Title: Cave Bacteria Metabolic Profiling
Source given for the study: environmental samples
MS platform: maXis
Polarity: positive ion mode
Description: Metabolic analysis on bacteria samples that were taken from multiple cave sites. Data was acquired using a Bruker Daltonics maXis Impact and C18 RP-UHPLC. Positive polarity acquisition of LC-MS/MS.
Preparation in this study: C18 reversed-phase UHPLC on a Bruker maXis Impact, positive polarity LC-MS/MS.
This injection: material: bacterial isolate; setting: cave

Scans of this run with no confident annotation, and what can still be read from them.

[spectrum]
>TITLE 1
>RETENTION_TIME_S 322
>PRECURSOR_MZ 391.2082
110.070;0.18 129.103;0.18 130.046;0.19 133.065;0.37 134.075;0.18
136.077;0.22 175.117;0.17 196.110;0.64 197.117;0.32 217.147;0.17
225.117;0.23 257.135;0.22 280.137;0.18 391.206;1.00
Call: Possibly a dimer of the ion at 196.110. No formula scored well. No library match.

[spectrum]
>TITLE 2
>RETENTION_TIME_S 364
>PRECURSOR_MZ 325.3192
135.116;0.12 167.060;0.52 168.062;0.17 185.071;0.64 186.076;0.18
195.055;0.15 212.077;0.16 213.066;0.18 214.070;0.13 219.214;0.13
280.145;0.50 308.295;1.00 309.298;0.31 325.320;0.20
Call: Best ion formula, uncertain: C20H41N2O+. Some main peaks are unassigned, so the spectrum may be mixed.

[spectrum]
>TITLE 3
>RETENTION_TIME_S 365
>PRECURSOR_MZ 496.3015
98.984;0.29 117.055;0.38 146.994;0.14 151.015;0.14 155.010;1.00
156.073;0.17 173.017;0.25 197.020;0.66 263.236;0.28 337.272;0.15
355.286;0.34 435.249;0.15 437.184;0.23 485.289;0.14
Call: Losses from the precursor: C2H8NO4P to 355.286. Ranked ion formulas (unconfirmed): C23H47NO8P+ (75% of fragment height). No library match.

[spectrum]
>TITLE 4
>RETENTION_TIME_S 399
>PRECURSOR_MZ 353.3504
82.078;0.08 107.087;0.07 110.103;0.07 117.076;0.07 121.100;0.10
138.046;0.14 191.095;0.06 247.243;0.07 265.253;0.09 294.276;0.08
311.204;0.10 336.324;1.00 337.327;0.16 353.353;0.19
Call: Likely the lipid FA 18:1 amide of putrescine (C22H44N2O, [M+H]+).
Peak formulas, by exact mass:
- 107.087 C8H11+
- 121.100 C9H13+
- 265.253 C18H33O+ (C4H12N2 lost)
- 336.324 C22H42NO+ (NH3 lost)
- 353.353 C22H45N2O+ (precursor)

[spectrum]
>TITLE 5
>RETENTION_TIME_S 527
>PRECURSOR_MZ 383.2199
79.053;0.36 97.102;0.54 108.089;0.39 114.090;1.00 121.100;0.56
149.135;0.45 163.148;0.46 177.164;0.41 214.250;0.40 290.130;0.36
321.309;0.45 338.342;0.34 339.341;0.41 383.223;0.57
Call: Small ions: 97.102 C7H13+. No formula scored well. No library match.

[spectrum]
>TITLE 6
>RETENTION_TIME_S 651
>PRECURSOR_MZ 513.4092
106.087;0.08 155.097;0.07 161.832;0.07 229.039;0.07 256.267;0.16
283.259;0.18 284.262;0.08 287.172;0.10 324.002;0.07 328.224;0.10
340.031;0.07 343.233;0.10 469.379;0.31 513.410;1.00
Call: Small ions: 106.087 C4H12NO2+. No formula scored well. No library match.
